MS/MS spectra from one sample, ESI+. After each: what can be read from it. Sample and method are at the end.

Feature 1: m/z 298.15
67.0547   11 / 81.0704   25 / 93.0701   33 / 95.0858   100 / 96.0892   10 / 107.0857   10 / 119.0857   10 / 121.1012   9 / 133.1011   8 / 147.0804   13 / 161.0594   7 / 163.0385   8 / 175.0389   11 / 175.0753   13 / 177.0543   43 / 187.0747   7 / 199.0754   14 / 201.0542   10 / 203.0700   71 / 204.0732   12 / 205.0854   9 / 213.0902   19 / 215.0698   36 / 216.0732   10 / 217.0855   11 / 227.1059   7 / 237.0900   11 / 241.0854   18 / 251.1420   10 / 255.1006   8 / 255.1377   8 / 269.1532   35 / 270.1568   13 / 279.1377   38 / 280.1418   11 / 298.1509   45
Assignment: Small ions: 95.0858 C7H11+, 93.0701 C7H9+, 81.0704 C6H9+, 67.0547 C5H7+. Eluted at 3.1 min.

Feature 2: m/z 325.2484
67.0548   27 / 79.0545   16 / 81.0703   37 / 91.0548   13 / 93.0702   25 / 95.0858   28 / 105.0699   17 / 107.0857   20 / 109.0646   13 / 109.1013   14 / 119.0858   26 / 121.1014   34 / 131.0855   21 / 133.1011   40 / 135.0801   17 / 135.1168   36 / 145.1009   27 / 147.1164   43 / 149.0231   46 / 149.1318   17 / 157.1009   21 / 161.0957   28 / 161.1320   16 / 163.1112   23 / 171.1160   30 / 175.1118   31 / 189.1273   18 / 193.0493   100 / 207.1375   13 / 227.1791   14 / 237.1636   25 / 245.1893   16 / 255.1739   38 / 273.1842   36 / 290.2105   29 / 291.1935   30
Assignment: Small ions: 135.1168 C10H15+, 133.1011 C10H13+, 131.0855 C10H11+, 121.1014 C9H13+, 119.0858 C9H11+, 109.1013 C8H13+, 109.0646 C7H9O+, 107.0857 C8H11+, 105.0699 C8H9+, 95.0858 C7H11+, 93.0702 C7H9+, 91.0548 C7H7+, 81.0703 C6H9+, 79.0545 C6H7+, 67.0548 C5H7+. Eluted at 3.2 min.

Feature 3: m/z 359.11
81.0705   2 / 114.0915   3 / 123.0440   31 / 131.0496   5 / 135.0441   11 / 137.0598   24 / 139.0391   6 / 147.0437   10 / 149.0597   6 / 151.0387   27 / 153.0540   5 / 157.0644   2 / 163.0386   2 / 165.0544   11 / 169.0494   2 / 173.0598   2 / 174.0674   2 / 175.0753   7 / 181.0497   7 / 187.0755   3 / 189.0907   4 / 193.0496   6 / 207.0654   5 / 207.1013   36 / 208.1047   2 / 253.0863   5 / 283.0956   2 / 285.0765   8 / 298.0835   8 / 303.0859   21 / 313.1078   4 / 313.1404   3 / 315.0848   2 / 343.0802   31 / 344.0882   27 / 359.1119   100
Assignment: Small ions: 139.0391 C7H7O3+, 123.0440 C7H7O2+, 114.0915 C6H12NO+, 81.0705 C6H9+. Eluted at 3.2 min.

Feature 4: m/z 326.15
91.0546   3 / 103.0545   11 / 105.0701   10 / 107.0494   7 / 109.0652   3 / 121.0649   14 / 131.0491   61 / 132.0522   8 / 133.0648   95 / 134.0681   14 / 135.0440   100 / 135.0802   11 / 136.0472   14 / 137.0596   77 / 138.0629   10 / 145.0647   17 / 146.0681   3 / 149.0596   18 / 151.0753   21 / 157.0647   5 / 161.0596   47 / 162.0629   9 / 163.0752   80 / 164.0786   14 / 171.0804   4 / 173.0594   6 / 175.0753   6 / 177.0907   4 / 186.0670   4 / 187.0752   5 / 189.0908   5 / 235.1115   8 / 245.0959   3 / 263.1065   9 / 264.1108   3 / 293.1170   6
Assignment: Small ions: 157.0647 C11H9O+, 145.0647 C10H9O+, 133.0648 C9H9O+, 121.0649 C8H9O+, 107.0494 C7H7O+, 105.0701 C8H9+, 103.0545 C8H7+. Eluted at 3.2 min.

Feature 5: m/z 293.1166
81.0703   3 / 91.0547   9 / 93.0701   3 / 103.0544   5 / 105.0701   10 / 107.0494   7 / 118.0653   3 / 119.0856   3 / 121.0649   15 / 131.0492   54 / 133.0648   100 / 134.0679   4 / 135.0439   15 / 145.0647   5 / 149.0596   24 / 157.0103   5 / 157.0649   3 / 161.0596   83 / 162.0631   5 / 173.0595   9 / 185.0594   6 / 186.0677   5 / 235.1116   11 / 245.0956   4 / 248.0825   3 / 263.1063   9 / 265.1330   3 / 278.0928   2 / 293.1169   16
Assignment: Small ions: 145.0647 C10H9O+, 133.0648 C9H9O+, 121.0649 C8H9O+, 107.0494 C7H7O+, 105.0701 C8H9+, 103.0544 C8H7+, 91.0547 C7H7+. Eluted at 3.2 min.

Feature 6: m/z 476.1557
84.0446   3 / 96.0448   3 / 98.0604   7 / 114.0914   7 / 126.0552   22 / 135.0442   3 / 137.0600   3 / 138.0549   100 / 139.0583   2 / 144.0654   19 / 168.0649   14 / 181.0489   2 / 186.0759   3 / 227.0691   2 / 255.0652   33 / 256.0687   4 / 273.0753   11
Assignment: Small ions: 144.0654 C6H10NO3+, 138.0549 C7H8NO2+, 126.0552 C6H8NO2+, 114.0914 C6H12NO+, 98.0604 C5H8NO+. Eluted at 3.2 min.

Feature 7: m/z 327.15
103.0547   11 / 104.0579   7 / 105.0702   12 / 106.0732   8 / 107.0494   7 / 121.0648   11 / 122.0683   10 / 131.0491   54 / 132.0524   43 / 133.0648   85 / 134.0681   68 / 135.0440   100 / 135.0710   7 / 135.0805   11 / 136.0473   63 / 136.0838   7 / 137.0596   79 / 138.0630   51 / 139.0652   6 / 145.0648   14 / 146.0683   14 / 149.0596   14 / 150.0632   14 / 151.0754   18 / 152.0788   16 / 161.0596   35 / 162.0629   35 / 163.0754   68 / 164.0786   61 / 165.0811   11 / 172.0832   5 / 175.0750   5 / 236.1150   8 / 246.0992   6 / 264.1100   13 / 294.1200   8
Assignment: Possibly a dimer of the ion at 164.0786. Small ions: 135.0805 C9H11O+, 131.0491 C9H7O+, 121.0648 C8H9O+, 107.0494 C7H7O+, 105.0702 C8H9+, 103.0547 C8H7+. Eluted at 3.2 min.

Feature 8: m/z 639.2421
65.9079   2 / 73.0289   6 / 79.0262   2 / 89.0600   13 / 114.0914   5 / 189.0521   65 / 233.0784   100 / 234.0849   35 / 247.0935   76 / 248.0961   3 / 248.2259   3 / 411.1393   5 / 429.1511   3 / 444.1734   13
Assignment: Small ions: 89.0600 C4H9O2+, 73.0289 C3H5O2+. Eluted at 3.2 min.

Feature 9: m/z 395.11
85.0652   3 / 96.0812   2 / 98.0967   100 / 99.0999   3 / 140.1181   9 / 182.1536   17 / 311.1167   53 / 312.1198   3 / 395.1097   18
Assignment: Small ions: 140.1181 C7H14N3+, 98.0967 C6H12N+. Eluted at 3.4 min.

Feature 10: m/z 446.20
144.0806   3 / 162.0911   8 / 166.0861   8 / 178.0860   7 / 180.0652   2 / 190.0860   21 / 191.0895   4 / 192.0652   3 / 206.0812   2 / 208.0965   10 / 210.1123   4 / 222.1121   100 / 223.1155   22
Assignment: Ion C23H29N2O7+, likely [M+H]+ of C23H28N2O7; structure open. What was isolated is the M+1 isotope of that ion. Estimated probability 0.86. Eluted at 3.4 min.

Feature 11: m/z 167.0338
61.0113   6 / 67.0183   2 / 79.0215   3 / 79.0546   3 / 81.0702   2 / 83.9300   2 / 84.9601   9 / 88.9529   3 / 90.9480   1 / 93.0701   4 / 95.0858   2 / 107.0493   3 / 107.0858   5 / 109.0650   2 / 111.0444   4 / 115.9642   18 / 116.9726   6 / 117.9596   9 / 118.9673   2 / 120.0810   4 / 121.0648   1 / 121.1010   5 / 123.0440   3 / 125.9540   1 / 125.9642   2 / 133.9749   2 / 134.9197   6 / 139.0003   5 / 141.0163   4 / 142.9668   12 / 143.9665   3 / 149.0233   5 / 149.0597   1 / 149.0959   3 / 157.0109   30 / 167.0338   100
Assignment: Small ions: 149.0233 C8H5O3+, 123.0440 C7H7O2+, 111.0444 C6H7O2+, 107.0493 C7H7O+, 79.0546 C6H7+, 67.0183 C4H3O+. Often a marker: 149.0233 (phthalate); isomers are possible. Eluted at 3.5 min.

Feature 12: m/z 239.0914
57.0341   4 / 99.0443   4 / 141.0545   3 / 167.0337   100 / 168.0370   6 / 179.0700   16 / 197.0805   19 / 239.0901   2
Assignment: Unassigned. Eluted at 3.5 min.

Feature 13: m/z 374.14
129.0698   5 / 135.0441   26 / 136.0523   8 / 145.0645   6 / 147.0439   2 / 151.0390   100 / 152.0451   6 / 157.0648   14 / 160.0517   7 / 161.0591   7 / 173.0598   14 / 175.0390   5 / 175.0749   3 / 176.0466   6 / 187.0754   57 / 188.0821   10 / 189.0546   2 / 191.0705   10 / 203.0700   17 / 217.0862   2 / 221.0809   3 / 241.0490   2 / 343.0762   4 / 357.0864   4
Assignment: Small ions: 151.0390 C8H7O3+, 129.0698 C10H9+. Eluted at 3.6 min.

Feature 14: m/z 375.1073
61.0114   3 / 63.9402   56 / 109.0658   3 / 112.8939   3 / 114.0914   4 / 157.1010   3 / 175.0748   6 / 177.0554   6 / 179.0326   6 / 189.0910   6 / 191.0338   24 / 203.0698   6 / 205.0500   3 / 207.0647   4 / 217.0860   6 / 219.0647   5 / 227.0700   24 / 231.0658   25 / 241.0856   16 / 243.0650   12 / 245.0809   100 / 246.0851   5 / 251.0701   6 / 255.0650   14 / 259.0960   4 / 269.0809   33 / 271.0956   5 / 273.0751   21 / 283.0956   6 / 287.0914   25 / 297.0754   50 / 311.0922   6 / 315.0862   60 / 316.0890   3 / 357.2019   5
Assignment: Unassigned. Eluted at 3.7 min.

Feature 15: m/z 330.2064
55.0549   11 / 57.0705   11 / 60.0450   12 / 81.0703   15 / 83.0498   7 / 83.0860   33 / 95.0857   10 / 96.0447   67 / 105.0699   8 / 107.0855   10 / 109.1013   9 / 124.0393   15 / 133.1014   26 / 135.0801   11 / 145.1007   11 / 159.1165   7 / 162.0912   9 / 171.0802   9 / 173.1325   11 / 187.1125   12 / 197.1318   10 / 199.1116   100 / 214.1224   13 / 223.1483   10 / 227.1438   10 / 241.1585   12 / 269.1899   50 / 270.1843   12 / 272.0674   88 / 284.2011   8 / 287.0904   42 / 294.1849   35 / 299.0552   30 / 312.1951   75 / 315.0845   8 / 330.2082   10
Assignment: Small ions: 173.1325 C13H17+, 133.1014 C10H13+, 124.0393 C6H6NO2+, 109.1013 C8H13+, 107.0855 C8H11+, 105.0699 C8H9+, 96.0447 C5H6NO+, 95.0857 C7H11+, 83.0860 C6H11+, 83.0498 C5H7O+, 81.0703 C6H9+, 60.0450 C2H6NO+, 57.0705 C4H9+. Eluted at 3.8 min.

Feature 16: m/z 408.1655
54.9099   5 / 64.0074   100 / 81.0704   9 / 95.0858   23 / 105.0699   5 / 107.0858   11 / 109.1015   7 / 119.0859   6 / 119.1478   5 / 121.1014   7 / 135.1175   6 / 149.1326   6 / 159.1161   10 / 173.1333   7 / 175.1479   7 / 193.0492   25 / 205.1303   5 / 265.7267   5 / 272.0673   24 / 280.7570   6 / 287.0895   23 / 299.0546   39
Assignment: Small ions: 173.1333 C13H17+, 149.1326 C11H17+, 135.1175 C10H15+, 121.1014 C9H13+, 119.0859 C9H11+, 109.1015 C8H13+, 107.0858 C8H11+, 105.0699 C8H9+, 95.0858 C7H11+, 81.0704 C6H9+. Eluted at 3.9 min.

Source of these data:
Organism: Euphorbiaceae
Acquired on: Q-Exactive Plus
Study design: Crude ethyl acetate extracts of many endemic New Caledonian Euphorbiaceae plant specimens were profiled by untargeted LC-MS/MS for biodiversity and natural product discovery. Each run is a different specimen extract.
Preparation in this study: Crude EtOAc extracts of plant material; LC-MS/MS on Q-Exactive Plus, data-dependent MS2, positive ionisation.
Extract: ethyl acetate
Material: plant crude extract
Method: Q-Exactive Plus, ddMS2, positive mode
Setting: New Caledonia
Study: New Caledonian Euphorbiaceae part2
Repository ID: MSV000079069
